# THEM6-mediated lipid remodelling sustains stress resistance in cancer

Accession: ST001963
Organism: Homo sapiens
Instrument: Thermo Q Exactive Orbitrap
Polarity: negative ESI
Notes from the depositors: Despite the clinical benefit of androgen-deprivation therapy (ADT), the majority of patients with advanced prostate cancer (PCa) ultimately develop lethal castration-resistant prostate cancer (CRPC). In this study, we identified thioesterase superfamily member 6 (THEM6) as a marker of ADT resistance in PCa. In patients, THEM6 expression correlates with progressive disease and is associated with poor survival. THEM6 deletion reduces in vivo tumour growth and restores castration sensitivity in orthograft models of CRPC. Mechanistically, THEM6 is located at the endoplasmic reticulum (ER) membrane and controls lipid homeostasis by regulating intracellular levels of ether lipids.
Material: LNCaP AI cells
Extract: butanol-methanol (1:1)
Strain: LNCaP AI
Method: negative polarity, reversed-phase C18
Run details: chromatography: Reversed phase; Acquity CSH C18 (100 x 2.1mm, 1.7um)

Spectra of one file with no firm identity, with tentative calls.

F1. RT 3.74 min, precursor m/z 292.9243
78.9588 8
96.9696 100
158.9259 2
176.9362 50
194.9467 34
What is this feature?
Reads as inorganic or metal-containing ion.

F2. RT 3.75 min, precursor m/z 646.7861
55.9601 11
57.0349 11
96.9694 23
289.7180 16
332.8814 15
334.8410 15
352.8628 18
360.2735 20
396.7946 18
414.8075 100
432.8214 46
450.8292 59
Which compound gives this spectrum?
Reads as inorganic or metal-containing ion.

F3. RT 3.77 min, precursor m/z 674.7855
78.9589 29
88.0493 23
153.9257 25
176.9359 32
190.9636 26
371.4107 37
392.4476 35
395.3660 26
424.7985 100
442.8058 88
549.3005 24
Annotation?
Reads as inorganic or metal-containing ion.

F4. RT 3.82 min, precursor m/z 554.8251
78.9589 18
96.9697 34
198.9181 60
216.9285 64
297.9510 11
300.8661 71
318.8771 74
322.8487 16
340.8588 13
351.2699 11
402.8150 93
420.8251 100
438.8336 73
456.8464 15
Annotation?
Reads as inorganic or metal-containing ion.

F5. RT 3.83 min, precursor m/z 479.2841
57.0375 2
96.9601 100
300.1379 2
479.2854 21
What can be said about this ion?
Best ion formula, uncertain: C27H43O5S-.
Peak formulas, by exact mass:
- 96.9601 HO4S-
- 479.2854 C27H43O5S- (precursor)
Chance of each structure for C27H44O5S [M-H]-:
- 0.33 CC(C)CCCC(C)C1CCC2C3C(=O)C=C4CC(OS(=O)(=O)O)CCC4(C)C3CCC12C
- 0.05 C=C1CCC(OS(=O)(=O)O)CC1=CC=C1CCCC2(C)C1CCC2C(C)CCCC(C)(C)O
- 0.62 not listed

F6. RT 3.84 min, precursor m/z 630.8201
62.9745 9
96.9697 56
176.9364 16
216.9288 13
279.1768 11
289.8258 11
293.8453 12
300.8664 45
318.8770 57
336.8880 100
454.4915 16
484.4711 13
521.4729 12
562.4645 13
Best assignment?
Reads as inorganic or metal-containing ion.

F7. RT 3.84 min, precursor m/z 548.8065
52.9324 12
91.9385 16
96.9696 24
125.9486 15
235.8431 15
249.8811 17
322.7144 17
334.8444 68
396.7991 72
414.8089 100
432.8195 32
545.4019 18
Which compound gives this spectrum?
Reads as inorganic or metal-containing ion.

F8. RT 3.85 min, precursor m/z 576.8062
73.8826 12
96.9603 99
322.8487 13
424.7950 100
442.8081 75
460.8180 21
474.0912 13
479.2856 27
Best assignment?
Reads as inorganic or metal-containing ion.

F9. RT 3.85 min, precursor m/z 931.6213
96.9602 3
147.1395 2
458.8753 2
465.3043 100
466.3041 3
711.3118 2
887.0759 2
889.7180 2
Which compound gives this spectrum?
Best ion formula, uncertain: C54H91O8S2-.
Peak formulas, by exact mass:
- 465.3043 C27H45O4S-

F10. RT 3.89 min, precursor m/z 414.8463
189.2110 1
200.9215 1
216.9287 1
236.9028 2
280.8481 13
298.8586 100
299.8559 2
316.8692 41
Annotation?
Reads as inorganic or metal-containing ion.

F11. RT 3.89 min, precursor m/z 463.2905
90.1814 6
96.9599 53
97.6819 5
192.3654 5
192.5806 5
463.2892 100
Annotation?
The ion is C27H43O4S-. This ion alone may not settle the call.
Peak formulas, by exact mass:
- 96.9599 HO4S-
- 463.2892 C27H43O4S- (precursor)

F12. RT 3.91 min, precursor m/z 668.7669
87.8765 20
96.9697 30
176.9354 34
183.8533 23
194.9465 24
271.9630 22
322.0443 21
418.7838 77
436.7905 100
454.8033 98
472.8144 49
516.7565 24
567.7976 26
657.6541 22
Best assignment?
Reads as inorganic or metal-containing ion.

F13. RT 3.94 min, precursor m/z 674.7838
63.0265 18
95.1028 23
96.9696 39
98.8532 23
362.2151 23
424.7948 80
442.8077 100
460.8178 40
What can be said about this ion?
Reads as inorganic or metal-containing ion.

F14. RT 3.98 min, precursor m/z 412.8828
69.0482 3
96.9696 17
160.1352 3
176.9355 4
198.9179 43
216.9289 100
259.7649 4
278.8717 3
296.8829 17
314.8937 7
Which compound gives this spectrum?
Reads as inorganic or metal-containing ion.

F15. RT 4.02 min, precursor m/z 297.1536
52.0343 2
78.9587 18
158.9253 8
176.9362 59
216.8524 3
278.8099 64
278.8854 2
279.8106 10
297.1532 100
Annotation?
Reads as inorganic or metal-containing ion.

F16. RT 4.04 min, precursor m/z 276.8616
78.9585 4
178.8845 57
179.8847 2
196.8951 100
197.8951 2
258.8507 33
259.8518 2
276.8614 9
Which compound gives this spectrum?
Reads as inorganic or metal-containing ion.

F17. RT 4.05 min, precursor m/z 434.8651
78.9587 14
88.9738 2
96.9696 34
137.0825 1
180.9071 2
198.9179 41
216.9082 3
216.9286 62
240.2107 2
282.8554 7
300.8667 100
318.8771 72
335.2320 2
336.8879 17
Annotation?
Reads as inorganic or metal-containing ion.

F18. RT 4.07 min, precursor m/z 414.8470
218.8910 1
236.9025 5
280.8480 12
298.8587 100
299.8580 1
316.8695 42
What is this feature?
Reads as inorganic or metal-containing ion.

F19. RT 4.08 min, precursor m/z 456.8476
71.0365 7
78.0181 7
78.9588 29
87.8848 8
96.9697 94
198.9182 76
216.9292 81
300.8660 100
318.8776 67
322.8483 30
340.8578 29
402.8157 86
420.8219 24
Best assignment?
Reads as inorganic or metal-containing ion.

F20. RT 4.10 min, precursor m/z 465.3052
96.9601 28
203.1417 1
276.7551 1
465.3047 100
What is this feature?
Tentatively cholesterol sulfate, CC(C)CCCC(C)C1CCC2C3CC=C4CC(OS(=O)(=O)O)CCC4(C)C3CCC12C or a related isomer (C27H46O4S, [M-H]-). Likely class: Steroids and steroid derivatives.
Peak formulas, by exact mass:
- 96.9601 HO4S-
- 465.3047 C27H45O4S- (precursor)
Chance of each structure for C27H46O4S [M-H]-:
- 0.38 cholesterol sulfate, CC(C)CCCC(C)C1CCC2C3CC=C4CC(OS(=O)(=O)O)CCC4(C)C3CCC12C
- 0.11 CC(C)CCCC(C)C1CCC2C3CC=C4C(OS(=O)(=O)O)CCCC4(C)C3CCC12C
- 0.08 CC(CCC(C)(C)C)C1CCC2C3CC=C4CC(OS(=O)(=O)O)CCC4(C)C3CCC12C
- 0.06 CC(C)CCCC(C)C1CC2C3CC=C4CC(OS(=O)(=O)O)CCC4(C)C3CCC2(C)C1
- 0.06 CC(C)CCCC(C)C1CCC2C3CC=C4CCCC(OS(=O)(=O)O)C4(C)C3CCC12C
- 0.31 not listed

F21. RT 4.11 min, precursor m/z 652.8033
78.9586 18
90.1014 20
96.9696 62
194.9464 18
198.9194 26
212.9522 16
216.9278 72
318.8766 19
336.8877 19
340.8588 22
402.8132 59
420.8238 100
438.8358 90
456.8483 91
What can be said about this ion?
Reads as inorganic or metal-containing ion.

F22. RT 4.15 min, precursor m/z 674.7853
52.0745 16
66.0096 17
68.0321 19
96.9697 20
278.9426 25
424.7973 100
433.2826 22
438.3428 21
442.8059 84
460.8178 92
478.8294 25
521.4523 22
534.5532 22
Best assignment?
Reads as inorganic or metal-containing ion.

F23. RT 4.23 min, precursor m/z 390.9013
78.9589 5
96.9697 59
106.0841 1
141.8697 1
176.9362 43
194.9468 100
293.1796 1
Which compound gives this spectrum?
Reads as inorganic or metal-containing ion.

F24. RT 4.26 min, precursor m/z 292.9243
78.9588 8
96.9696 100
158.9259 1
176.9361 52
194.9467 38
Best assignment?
Reads as inorganic or metal-containing ion.

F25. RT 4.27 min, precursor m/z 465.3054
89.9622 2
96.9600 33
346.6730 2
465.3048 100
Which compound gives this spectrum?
Tentatively cholesterol sulfate, CC(C)CCCC(C)C1CCC2C3CC=C4CC(OS(=O)(=O)O)CCC4(C)C3CCC12C or a related isomer (C27H46O4S, [M-H]-). Likely class: Steroids and steroid derivatives.
Peak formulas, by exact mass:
- 96.9600 HO4S-
- 465.3048 C27H45O4S- (precursor)
Chance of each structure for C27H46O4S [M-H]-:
- 0.38 cholesterol sulfate, CC(C)CCCC(C)C1CCC2C3CC=C4CC(OS(=O)(=O)O)CCC4(C)C3CCC12C
- 0.10 CC(CCC(C)(C)C)C1CCC2C3CC=C4CC(OS(=O)(=O)O)CCC4(C)C3CCC12C
- 0.08 CC(C)CCCC(C)C1CC2C3CC=C4CC(OS(=O)(=O)O)CCC4(C)C3CCC2(C)C1
- 0.07 CC(C)CCCC(C)C1CCC2C3CC=C4CCCC(OS(=O)(=O)O)C4(C)C3CCC12C
- 0.04 CCCCCCCCC1CCC2C3CC=C4CC(OS(=O)(=O)O)CCC4(C)C3CCC12C
- 0.33 not listed

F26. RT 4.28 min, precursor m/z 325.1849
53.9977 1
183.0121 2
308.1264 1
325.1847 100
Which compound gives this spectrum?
Best ion formula, uncertain: C18H29O3S-.
Peak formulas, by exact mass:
- 183.0121 C8H7O3S- (loss of C10H22)
- 325.1847 C18H29O3S- (precursor)
Chance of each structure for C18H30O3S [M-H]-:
- 0.30 Dodecylbenzenesulfonic acid, CCCCCCCCCCCCc1ccc(S(=O)(=O)O)cc1
- 0.04 2-dodecylbenzenesulfonic acid, CCCCCCCCCCCCc1ccccc1S(=O)(=O)O
- 0.66 not listed

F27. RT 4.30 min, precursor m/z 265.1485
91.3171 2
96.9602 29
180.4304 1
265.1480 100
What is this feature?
C12H25O4S-; most likely C12H26O4S as [M-H]-. No structure assigned. Likely class: Organic sulfuric acids and derivatives. This scan alone may not settle the call.
Peak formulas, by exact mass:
- 96.9602 HO4S- (loss of C12H24)
- 265.1480 C12H25O4S- (precursor)
Chance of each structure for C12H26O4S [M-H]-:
- 0.26 Dodecyl sulfate, CCCCCCCCCCCCOS(=O)(=O)O
- 0.04 dodecan-5-yl hydrogen sulfate, CCCCCCCC(CCCC)OS(=O)(=O)O
- 0.03 dodecan-4-yl hydrogen sulfate, CCCCCCCCC(CCC)OS(=O)(=O)O
- 0.03 dodecan-6-yl hydrogen sulfate, CCCCCCC(CCCCC)OS(=O)(=O)O
- 0.64 not listed

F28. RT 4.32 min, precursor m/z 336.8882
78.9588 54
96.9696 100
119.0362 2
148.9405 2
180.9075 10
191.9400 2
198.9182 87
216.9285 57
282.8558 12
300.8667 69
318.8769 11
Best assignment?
Reads as inorganic or metal-containing ion.

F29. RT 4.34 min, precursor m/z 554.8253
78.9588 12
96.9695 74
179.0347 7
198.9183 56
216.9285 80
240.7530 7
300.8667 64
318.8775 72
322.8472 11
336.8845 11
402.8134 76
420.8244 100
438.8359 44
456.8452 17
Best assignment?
Reads as inorganic or metal-containing ion.
